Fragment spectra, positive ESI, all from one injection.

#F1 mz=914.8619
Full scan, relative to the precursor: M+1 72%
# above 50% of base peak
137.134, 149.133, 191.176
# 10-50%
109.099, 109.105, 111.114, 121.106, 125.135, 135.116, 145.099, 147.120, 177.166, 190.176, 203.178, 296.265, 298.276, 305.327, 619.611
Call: Ion formula probably C63H112NO2+. A better scan would help confirm this. Some main peaks are unassigned, so the spectrum may be mixed. Retention 10.7 min. Energy setting: 20.

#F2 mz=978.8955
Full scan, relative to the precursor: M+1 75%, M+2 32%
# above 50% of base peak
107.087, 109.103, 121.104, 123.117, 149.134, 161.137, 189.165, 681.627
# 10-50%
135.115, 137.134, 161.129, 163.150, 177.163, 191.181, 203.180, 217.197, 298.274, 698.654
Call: Low-mass fragments fit 123.117 C9H15+. Retention 10.7 min. Energy setting: 20.

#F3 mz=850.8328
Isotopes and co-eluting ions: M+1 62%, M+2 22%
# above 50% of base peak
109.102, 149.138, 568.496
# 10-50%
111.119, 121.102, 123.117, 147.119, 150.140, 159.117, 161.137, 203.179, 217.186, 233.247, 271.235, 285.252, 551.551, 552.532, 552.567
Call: Low-mass fragments fit 159.117 C12H15+, 123.117 C9H15+, 109.102 C8H13+. Retention 10.7 min. Energy setting: 20.

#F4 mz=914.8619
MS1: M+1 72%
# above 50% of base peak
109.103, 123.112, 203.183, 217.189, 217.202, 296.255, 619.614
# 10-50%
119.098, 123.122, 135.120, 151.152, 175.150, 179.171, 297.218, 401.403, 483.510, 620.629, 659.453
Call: Ion formula probably C63H112NO2+. A better scan would help confirm this. Some main peaks are unassigned, so the spectrum may be mixed. Retention 10.7 min. Energy setting: 20.

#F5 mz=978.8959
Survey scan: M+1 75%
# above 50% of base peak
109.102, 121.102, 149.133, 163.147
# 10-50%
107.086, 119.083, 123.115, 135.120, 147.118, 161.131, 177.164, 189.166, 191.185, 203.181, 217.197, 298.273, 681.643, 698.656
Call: Low-mass fragments fit 149.133 C11H17+, 147.118 C11H15+, 109.102 C8H13+, 107.086 C8H11+. Retention 10.7 min. Energy setting: 20.

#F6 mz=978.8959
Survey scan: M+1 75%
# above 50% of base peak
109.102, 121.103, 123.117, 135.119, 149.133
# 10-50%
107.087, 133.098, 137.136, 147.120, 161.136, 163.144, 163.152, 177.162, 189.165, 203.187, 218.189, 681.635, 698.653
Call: Low-mass fragments fit 149.133 C11H17+, 123.117 C9H15+, 109.102 C8H13+, 107.087 C8H11+. Retention 10.7 min. Energy setting: 20.

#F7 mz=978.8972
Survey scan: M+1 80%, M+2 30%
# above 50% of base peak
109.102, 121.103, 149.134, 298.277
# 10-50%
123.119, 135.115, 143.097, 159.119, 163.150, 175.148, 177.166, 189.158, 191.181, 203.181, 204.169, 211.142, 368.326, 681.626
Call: No confident match or formula. Retention 10.7 min. Energy setting: 20.

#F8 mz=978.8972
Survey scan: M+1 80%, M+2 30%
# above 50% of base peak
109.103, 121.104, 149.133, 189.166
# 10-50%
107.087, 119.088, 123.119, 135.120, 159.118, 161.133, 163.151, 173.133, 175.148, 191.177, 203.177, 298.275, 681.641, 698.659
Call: Low-mass fragments fit 173.133 C13H17+, 161.133 C12H17+, 149.133 C11H17+. Retention 10.7 min. Energy setting: 20.

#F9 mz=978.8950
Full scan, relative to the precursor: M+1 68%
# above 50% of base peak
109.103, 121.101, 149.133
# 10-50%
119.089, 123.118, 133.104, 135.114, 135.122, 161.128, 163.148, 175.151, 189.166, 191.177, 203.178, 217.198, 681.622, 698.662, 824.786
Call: Low-mass fragments fit 163.148 C12H19+, 149.133 C11H17+. Retention 10.8 min. Energy setting: 20.

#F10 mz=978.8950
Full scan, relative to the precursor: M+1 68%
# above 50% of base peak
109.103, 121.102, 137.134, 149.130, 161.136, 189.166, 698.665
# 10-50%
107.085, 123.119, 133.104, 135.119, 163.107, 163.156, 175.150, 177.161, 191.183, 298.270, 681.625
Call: Low-mass fragments fit 163.156 C6H19N4O+, 163.107 C6H15N2O3+, 107.085 C8H11+. Retention 10.8 min. Energy setting: 20.

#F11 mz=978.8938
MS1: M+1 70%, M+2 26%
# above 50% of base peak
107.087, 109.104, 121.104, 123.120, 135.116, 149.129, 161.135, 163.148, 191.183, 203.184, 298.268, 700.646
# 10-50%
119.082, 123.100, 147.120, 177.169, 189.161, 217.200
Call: Low-mass fragments fit 163.148 C12H19+, 107.087 C8H11+. Retention 10.8 min. Energy setting: 20.

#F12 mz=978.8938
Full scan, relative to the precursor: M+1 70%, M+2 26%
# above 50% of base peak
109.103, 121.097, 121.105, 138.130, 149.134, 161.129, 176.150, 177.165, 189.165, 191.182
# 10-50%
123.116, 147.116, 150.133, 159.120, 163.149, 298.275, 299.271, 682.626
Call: Low-mass fragments fit 147.116 C11H15+. Retention 10.8 min. Energy setting: 20.

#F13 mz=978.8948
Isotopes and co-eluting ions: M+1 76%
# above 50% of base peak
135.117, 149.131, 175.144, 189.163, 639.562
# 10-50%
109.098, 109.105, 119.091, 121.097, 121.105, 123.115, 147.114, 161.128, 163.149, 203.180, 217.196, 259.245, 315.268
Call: Low-mass fragments fit 163.149 C12H19+. Retention 10.8 min. Energy setting: 20.

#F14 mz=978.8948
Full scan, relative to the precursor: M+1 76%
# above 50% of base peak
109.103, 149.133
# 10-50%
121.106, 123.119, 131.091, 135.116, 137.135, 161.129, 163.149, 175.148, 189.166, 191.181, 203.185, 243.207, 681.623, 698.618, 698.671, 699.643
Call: Low-mass fragments fit 163.149 C12H19+, 149.133 C11H17+. Retention 10.8 min. Energy setting: 20.

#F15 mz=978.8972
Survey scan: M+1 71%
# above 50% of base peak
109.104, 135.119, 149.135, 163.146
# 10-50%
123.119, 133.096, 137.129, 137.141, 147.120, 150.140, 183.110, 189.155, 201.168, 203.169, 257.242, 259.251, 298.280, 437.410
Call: Low-mass fragments fit 133.096 C5H13N2O2+. Retention 10.8 min. Energy setting: 20.

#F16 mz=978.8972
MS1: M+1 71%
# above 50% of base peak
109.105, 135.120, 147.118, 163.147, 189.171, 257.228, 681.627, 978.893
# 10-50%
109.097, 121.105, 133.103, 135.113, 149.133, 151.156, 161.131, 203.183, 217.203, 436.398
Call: Low-mass fragments fit 149.133 C11H17+. Retention 10.8 min. Energy setting: 20.

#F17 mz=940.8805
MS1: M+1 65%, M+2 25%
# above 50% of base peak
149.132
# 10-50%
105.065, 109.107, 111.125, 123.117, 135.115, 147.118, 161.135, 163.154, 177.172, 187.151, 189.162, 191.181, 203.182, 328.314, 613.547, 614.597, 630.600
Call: Low-mass fragments fit 163.154 C6H19N4O+, 149.132 C11H17+, 147.118 C11H15+, 123.117 C9H15+, 105.065 C3H9N2O2+. Retention 10.9 min. Energy setting: 20.

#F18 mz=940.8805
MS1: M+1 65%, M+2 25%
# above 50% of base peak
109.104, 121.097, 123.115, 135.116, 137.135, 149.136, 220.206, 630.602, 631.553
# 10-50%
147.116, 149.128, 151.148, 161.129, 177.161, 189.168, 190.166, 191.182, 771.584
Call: Low-mass fragments fit 151.148 C11H19+, 149.128 C6H17N2O2+, 147.116 C11H15+. Retention 10.9 min. Energy setting: 20.

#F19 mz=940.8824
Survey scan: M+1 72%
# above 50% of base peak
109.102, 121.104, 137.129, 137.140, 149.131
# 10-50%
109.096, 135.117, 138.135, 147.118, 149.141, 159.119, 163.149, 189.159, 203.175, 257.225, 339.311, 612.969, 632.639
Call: Low-mass fragments fit 163.149 C12H19+, 147.118 C11H15+, 109.102 C8H13+. Retention 10.9 min. Energy setting: 20.

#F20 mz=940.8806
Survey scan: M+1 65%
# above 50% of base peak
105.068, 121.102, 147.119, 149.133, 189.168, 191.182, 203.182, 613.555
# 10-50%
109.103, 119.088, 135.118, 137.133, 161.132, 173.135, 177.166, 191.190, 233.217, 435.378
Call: Low-mass fragments fit 161.132 C12H17+, 149.133 C11H17+, 137.133 C10H17+. Retention 10.9 min. Energy setting: 20.

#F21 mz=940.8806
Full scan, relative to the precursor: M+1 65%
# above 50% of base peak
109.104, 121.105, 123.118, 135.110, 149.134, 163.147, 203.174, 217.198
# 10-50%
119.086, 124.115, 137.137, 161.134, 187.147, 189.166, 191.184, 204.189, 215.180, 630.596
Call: Low-mass fragments fit 123.118 C9H15+, 119.086 C9H11+. Retention 10.9 min. Energy setting: 20.

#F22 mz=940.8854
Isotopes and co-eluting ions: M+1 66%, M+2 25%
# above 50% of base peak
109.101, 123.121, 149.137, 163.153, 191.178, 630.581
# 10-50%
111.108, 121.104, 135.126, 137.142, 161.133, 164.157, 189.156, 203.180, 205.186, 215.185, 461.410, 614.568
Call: Low-mass fragments fit 161.133 C12H17+, 109.101 C8H13+. Retention 10.9 min. Energy setting: 20.

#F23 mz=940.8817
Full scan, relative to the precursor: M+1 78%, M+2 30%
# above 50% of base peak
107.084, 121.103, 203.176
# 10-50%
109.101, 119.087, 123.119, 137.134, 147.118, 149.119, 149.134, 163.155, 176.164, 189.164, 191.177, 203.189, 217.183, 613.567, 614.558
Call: Low-mass fragments fit 163.155 C6H19N4O+, 147.118 C11H15+, 109.101 C8H13+. Retention 10.9 min. Energy setting: 20.

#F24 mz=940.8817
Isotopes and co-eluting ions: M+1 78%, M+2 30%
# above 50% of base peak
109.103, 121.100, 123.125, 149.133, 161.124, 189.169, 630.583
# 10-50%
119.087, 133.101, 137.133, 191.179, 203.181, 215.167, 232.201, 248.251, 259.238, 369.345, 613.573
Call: Low-mass fragments fit 149.133 C11H17+, 137.133 C10H17+, 133.101 C10H13+, 119.087 C9H11+. Retention 10.9 min. Energy setting: 20.

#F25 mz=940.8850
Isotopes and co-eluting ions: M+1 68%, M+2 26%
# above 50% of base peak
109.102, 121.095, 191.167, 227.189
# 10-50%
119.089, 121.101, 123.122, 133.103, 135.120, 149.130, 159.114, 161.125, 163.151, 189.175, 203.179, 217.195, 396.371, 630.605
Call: Low-mass fragments fit 109.102 C8H13+. Retention 10.9 min. Energy setting: 20.

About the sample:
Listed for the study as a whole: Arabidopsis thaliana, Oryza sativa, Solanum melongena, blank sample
Mass spectrometer: Waters XEVO-G2QTOF
Project: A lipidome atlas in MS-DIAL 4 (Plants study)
